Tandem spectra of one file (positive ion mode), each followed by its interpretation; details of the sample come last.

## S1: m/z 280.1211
strong (>30%): 173.0616 196.0668 [C7H10N5S+ (loss of C5H8O)]
medium (5-30%): 145.0683 [C7H13OS+] 148.0639 164.0171 [C8H6NOS+] 179.0405 197.0661 198.0618 201.0560
weak (<5%): 219.0708 [C10H11N4S+ (loss of C2H7NO)]
Which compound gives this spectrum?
Likely formula C12H17N5OS ([M+H]+, ion C12H18N5OS+). This scan alone may not settle the call. Elutes at 429 s.

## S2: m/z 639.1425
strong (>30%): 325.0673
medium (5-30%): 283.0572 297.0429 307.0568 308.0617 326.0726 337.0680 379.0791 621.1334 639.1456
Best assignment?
Candidate ion formulas, none certain: C30H27N2O14+ 0.27. Elutes at 536 s.

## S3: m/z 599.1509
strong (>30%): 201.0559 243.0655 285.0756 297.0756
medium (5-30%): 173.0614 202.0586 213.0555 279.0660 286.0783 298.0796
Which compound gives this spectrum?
Candidate ion formulas, none certain: C26H32O14P+ 0.14. Elutes at 569 s.

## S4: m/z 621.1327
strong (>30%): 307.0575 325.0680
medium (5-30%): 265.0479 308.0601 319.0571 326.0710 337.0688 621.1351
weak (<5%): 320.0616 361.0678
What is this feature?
Candidate ion formulas, none certain: C35H25O11+ 0.49; C30H25N2O13+ 0.25. Elutes at 570 s.

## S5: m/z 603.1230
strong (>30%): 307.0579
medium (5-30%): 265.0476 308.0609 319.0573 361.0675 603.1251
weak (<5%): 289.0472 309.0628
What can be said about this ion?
Tentatively Cc1cc(=O)c2c(Cc3cc(O)c(Cc4c(O)cc(Cc5cccc6oc(C)cc(=O)c56)oc4=O)c(=O)o3)cccc2o1 (C33H24O10, [M+Na]+). Another ion of the same compound would help confirm this. Elutes at 602 s.

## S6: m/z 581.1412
strong (>30%): 201.0557 [C12H9O3+] 243.0658 [C14H11O4+] 285.0759 [C16H13O5+] 297.0753 [C17H13O5+]
medium (5-30%): 173.0613 [C11H9O2+] 202.0591 267.0653 [C16H11O4+] 279.0648 [C17H11O4+] 286.0793 298.0793
What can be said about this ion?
Tentatively Cc1cc(=O)c2c(Cc3cc(O)c(Cc4c(O)cc(Cc5cccc6oc(C)cc(=O)c56)oc4=O)c(=O)o3)cccc2o1 (C33H24O10, [M+H]+). Elutes at 602 s.
Ranked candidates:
- Cc1cc(=O)c2c(Cc3cc(O)c(Cc4c(O)cc(Cc5cccc6oc(C)cc(=O)c56)oc4=O)c(=O)o3)cccc2o1 as [M+H]+ (65%)
- Cc1cc(=O)c2c(Cc3cc(O)c(Cc4c(O)cc(Cc5cccc6c5C(=O)CC(C)(O)O6)oc4=O)c(=O)o3)cccc2o1 as [M+H-H2O]+ (9%)
- other (26%)

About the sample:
Source: Streptomyces
Instrument: Bruker maXis ESI Quadrupole TOF
Preparation in this study: Strains grown on YPM agar up to 14 days; agar cores extracted with MeOH, SPE (Evolute ABN), C18 UPLC with water/MeOH 0.1% formic acid gradient, Bruker maXis Q-TOF positive ESI, m/z 150-1550.
Material: agar culture extract
Medium: YPM agar
Extract: methanol, solid phase extraction
